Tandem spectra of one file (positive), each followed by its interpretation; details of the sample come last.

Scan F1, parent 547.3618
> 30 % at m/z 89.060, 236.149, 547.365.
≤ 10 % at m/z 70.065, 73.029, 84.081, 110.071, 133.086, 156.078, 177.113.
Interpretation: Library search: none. Formula: undetermined. Low-mass fragments fit 133.086 C6H13O3+, 110.071 C5H8N3+, 89.060 C4H9O2+, 84.081 C5H10N+, 73.029 C3H5O2+, 70.065 C4H8N+. RT 4.0 min.

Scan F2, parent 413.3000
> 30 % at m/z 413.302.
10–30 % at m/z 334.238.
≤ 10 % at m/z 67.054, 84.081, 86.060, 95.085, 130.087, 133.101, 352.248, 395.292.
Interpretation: Ion formula probably C22H41N2O5+. A better scan would help confirm this. (p = 0.79). RT 3.9 min.
Peak assignments: m/z 67.054 C5H7+; m/z 84.081 C5H10N+; m/z 86.060 C4H8NO+; m/z 95.085 C7H11+; m/z 130.087 C6H12NO2+; m/z 133.101 C10H13+; m/z 334.238 C20H32NO3+; m/z 352.248 C20H34NO4+; m/z 395.292 C22H39N2O4+; m/z 413.302 C22H41N2O5+ precursor

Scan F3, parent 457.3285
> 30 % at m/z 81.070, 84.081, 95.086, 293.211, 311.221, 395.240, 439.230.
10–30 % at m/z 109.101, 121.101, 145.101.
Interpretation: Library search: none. Formula: undetermined. Low-mass fragments fit 145.101 C11H13+, 121.101 C9H13+, 109.101 C8H13+, 95.086 C7H11+, 84.081 C5H10N+, 81.070 C6H9+. RT 3.9 min.

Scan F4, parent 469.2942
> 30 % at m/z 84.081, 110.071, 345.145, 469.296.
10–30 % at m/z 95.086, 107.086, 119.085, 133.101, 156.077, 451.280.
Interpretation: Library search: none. Formula: undetermined. Low-mass fragments fit 133.101 C10H13+, 119.085 C9H11+, 110.071 C5H8N3+, 107.086 C8H11+, 95.086 C7H11+, 84.081 C5H10N+. RT 4.0 min.

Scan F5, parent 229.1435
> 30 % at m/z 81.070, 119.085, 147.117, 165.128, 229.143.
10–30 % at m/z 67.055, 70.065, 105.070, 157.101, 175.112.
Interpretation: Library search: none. Formula: undetermined. Losses from the precursor: 3 H2O to 175.112, CH2O2 + H2O to 165.128. Low-mass fragments fit 165.128 C11H17O+, 81.070 C6H9+, 70.065 C4H8N+, 67.055 C5H7+. RT 4.0 min.

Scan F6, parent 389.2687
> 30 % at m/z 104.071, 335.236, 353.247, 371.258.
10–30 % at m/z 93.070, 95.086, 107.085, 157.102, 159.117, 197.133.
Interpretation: Likely CC(CCC(=O)O)C1CCC2C3C(O)C(O)C4CC(O)CCC4(C)C3CC(O)C12C or a close isomer (C24H40O6, [M+H-2H2O]+). Likely class: Steroids and steroid derivatives. (p = 0.82). RT 4.0 min.
Ranked candidates: 3beta,7alpha,12alpha-Trihydroxychol-5-en-24-oic Acid, CC(CCC(=O)O)C1CCC2C3C(O)C=C4CC(O)CCC4(C)C3CC(O)C12C as [M+H-H2O]+, p=0.11; CC(CCC(=O)O)C1CCC2C3C(O)C(O)C4CC(O)CCC4(C)C3CC(O)C12C as [M+H-2H2O]+, p=0.05; CC(CCC(=O)O)C1CCC2C3C(=O)C(O)C4CC(O)CCC4(C)C3CCC12C as [M+H-H2O]+, p=0.04; none of these, p=0.80
Peak assignments: m/z 93.070 C7H9+; m/z 95.086 C7H11+; m/z 107.085 C8H11+; m/z 157.102 C12H13+; m/z 159.117 C12H15+; m/z 197.133 C15H17+; m/z 335.236 C24H31O+; m/z 353.247 C24H33O2+; m/z 371.258 C24H35O3+

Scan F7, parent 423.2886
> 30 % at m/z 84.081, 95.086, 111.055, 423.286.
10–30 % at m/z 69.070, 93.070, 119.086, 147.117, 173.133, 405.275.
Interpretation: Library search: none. Ranked ion formulas (unconfirmed): C20H43N2O5S+ 0.37. Low-mass fragments fit 173.133 C13H17+, 147.117 C11H15+, 119.086 C9H11+, 111.055 C5H7N2O+, 95.086 C7H11+, 93.070 C7H9+, 84.081 C5H10N+, 69.070 C5H9+. RT 4.0 min.

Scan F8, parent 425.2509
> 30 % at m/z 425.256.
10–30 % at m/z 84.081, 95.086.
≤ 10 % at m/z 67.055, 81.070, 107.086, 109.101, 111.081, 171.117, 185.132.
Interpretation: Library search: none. Formula: undetermined. Low-mass fragments fit 171.117 C13H15+, 111.081 C7H11O+, 109.101 C8H13+, 107.086 C8H11+, 95.086 C7H11+, 84.081 C5H10N+, 81.070 C6H9+, 67.055 C5H7+. RT 4.1 min.

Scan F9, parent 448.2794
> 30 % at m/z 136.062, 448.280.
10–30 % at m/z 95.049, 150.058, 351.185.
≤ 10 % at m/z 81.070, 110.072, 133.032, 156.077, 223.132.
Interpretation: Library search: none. Formula: undetermined. Low-mass fragments fit 136.062 C5H6N5+, 95.049 C6H7O+, 81.070 C6H9+. RT 4.0 min.

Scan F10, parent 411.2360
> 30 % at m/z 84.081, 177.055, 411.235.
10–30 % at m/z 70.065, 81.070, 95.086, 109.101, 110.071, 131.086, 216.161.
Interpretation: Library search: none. Formula: undetermined. Low-mass fragments fit 131.086 C10H11+, 110.071 C5H8N3+, 109.101 C8H13+, 95.086 C7H11+, 84.081 C5H10N+, 81.070 C6H9+, 70.065 C4H8N+. RT 4.0 min.

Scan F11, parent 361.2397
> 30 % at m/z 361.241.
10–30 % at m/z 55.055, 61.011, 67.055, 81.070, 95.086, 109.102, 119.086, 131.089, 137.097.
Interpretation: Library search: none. Formula: undetermined. Low-mass fragments fit 137.097 C9H13O+, 119.086 C9H11+, 109.102 C8H13+, 95.086 C7H11+, 81.070 C6H9+, 67.055 C5H7+, 55.055 C4H7+. RT 3.9 min.

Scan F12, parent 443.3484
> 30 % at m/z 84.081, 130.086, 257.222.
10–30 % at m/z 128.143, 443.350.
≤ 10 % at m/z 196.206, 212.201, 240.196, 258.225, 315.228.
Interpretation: Ion formula probably C24H47N2O5+. A better scan would help confirm this. (p = 0.72). RT 4.1 min.
Peak assignments: m/z 84.081 C5H10N+; m/z 128.143 C8H18N+; m/z 130.086 C6H12NO2+; m/z 196.206 C13H26N+; m/z 212.201 C13H26NO+; m/z 240.196 C14H26NO2+; m/z 257.222 C14H29N2O2+; m/z 315.228 C16H31N2O4+; m/z 443.350 C24H47N2O5+ precursor

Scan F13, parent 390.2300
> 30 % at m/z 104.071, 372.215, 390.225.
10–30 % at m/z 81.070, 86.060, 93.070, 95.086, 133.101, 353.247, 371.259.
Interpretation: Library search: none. Formula: undetermined. Low-mass fragments fit 133.101 C10H13+, 104.071 C4H10NO2+, 95.086 C7H11+, 93.070 C7H9+, 86.060 C4H8NO+, 81.070 C6H9+. RT 4.1 min.

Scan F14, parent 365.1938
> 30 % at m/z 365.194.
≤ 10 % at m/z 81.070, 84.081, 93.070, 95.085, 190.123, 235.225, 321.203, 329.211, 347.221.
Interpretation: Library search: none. Formula: undetermined. Losses from the precursor: CO2 to 321.203. Low-mass fragments fit 95.085 C7H11+, 93.070 C7H9+, 84.081 C5H10N+, 81.070 C6H9+. RT 4.0 min.

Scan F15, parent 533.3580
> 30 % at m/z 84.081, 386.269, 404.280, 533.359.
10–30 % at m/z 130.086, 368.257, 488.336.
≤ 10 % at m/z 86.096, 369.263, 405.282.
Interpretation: Ion formula probably C30H49N2O6+. (p = 0.72). RT 4.0 min.
Peak assignments: m/z 84.081 C5H10N+; m/z 86.096 C5H12N+; m/z 130.086 C6H12NO2+; m/z 368.257 C24H34NO2+; m/z 386.269 C24H36NO3+; m/z 404.280 C24H38NO4+; m/z 488.336 C29H46NO5+; m/z 533.359 C30H49N2O6+ precursor

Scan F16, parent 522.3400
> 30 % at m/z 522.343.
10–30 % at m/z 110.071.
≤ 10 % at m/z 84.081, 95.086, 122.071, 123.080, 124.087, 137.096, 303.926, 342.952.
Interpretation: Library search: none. Formula: undetermined. Low-mass fragments fit 137.096 C9H13O+, 124.087 C6H10N3+, 122.071 C6H8N3+, 110.071 C5H8N3+, 95.086 C7H11+, 84.081 C5H10N+. RT 4.1 min.

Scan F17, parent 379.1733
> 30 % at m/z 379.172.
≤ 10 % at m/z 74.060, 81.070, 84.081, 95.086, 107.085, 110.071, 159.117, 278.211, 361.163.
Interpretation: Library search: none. Formula: undetermined. Losses from the precursor: H2O to 361.163. Low-mass fragments fit 159.117 C12H15+, 110.071 C5H8N3+, 107.085 C8H11+, 95.086 C7H11+, 84.081 C5H10N+, 81.070 C6H9+, 74.060 C3H8NO+. RT 3.9 min.

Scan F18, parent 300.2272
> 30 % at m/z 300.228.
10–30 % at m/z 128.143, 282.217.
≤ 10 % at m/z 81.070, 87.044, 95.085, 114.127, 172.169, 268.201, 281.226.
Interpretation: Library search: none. Ranked ion formulas (unconfirmed): C15H30N3O3+ 0.90. Top candidate: [M+H]+ of C15H29N3O3. Assuming C15H30N3O3+: peaks explained: 282.217 C15H28N3O2+, 268.201 C14H26N3O2+, 172.169 C10H22NO+, 128.143 C8H18N+, 114.127 C7H16N+, 95.085 C7H11+, 87.044 C4H7O2+, 81.070 C6H9+. Losses from the precursor: H2O to 282.217, CH4O to 268.201. RT 4.1 min.

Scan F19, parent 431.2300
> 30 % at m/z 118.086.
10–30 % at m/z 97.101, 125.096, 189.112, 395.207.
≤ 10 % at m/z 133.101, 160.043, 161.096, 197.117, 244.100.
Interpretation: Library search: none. Formula: undetermined. Low-mass fragments fit 133.101 C10H13+, 125.096 C8H13O+, 118.086 C5H12NO2+, 97.101 C7H13+. RT 4.1 min.

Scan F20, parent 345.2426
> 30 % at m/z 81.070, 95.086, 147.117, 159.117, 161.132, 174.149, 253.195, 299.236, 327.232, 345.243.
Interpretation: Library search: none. Formula: undetermined. Losses from the precursor: H2O to 327.232, CH2O2 to 299.236. Low-mass fragments fit 161.132 C12H17+, 159.117 C12H15+, 147.117 C11H15+, 95.086 C7H11+, 81.070 C6H9+. RT 4.1 min.

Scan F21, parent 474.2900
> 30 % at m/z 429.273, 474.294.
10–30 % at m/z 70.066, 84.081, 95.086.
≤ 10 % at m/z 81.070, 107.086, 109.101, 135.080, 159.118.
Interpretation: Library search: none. Formula: undetermined. Low-mass fragments fit 109.101 C8H13+, 107.086 C8H11+, 95.086 C7H11+, 84.081 C5H10N+, 81.070 C6H9+, 70.066 C4H8N+. RT 4.0 min.

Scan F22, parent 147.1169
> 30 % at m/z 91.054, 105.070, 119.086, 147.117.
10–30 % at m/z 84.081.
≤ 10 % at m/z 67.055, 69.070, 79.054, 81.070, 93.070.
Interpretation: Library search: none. Formula: undetermined. Losses from the precursor: C2H4 to 119.086, C3H6 to 105.070, C4H8 to 91.054, C5H8 to 79.054. Low-mass fragments fit 119.086 C9H11+, 105.070 C8H9+, 93.070 C7H9+, 91.054 C7H7+, 81.070 C6H9+, 79.054 C6H7+, 69.070 C5H9+, 67.055 C5H7+. RT 4.0 min.

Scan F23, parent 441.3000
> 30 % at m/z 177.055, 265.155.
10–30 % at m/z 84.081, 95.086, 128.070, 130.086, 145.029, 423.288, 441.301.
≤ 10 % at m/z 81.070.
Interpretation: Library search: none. Formula: undetermined. Low-mass fragments fit 130.086 C6H12NO2+, 95.086 C7H11+, 84.081 C5H10N+, 81.070 C6H9+. RT 4.0 min.

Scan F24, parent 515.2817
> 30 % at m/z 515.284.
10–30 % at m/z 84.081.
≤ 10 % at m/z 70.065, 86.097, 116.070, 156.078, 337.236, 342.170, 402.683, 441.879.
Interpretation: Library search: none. Formula: undetermined. Low-mass fragments fit 116.070 C5H10NO2+, 86.097 C5H12N+, 84.081 C5H10N+, 70.065 C4H8N+. RT 4.0 min.

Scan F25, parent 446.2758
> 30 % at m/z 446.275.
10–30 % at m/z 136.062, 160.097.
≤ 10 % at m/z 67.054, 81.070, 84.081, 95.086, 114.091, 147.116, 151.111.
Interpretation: Ion formula probably C23H36N5O4+. Another ion of the same compound would help confirm this. (p = 0.63). RT 4.1 min.
Peak assignments: m/z 67.054 C5H7+; m/z 81.070 C6H9+; m/z 84.081 C5H10N+; m/z 95.086 C7H11+; m/z 114.091 C6H12NO+; m/z 136.062 C5H6N5+; m/z 147.116 C11H15+; m/z 151.111 C10H15O+; m/z 160.097 C7H14NO3+; m/z 446.275 C23H36N5O4+ precursor

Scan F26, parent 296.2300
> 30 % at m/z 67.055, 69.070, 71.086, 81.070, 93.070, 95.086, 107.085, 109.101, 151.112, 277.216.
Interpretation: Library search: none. Formula: undetermined. Low-mass fragments fit 95.086 C7H11+, 93.070 C7H9+, 81.070 C6H9+, 71.086 C5H11+, 69.070 C5H9+, 67.055 C5H7+. RT 4.1 min.

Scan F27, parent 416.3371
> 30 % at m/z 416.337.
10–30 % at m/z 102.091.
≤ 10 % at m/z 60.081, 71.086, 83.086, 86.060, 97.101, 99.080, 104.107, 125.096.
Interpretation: Ion formula probably C23H46NO5+. (p = 0.85). RT 4.0 min.
Peak assignments: m/z 60.081 C3H10N+; m/z 71.086 C5H11+; m/z 83.086 C6H11+; m/z 86.060 C4H8NO+; m/z 97.101 C7H13+; m/z 99.080 C6H11O+; m/z 102.091 C5H12NO+; m/z 104.107 C5H14NO+; m/z 125.096 C8H13O+; m/z 416.337 C23H46NO5+ precursor

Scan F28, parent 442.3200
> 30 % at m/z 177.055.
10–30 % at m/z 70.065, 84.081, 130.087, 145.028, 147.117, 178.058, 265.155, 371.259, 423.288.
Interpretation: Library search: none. Formula: undetermined. Low-mass fragments fit 147.117 C11H15+, 130.087 C6H12NO2+, 84.081 C5H10N+, 70.065 C4H8N+. RT 4.0 min.

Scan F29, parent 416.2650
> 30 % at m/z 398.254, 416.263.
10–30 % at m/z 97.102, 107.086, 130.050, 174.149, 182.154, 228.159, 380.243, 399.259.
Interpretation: Ion formula probably C21H38NO7+. (p = 0.50). RT 3.9 min.
Peak assignments: m/z 97.102 C7H13+; m/z 107.086 C8H11+; m/z 130.050 C5H8NO3+; m/z 174.149 C9H20NO2+; m/z 182.154 C11H20NO+; m/z 228.159 C12H22NO3+; m/z 380.243 C21H34NO5+; m/z 398.254 C21H36NO6+; m/z 416.263 C21H38NO7+ precursor

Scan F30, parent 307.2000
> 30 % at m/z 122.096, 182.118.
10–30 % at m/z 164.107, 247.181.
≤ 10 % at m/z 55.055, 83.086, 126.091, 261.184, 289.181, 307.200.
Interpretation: Ion formula probably C17H27N2O3+. (p = 0.51). RT 4.1 min.
Peak assignments: m/z 83.086 C6H11+; m/z 122.096 C8H12N+; m/z 126.091 C7H12NO+; m/z 164.107 C10H14NO+; m/z 182.118 C10H16NO2+; m/z 247.181 C15H23N2O+; m/z 307.200 C17H27N2O3+ precursor

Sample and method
Source: Mus musculus
Mass spectrometer: Q Exactive
Preparation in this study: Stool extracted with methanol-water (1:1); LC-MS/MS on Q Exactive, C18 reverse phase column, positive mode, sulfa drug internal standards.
Time: necropsy
Material: stool
Treatment: MV
Method: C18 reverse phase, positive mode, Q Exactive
Latitude and longitude as deposited: 42.06 N, 87.67 W
Strain: C57BL/6N
Sleep: sleep deprivation
Extract: methanol-water (1:1)
Title: ONR Primary - Stool
Keywords: sleep, GNPS, ONR, Stool, Metabolomics
Repository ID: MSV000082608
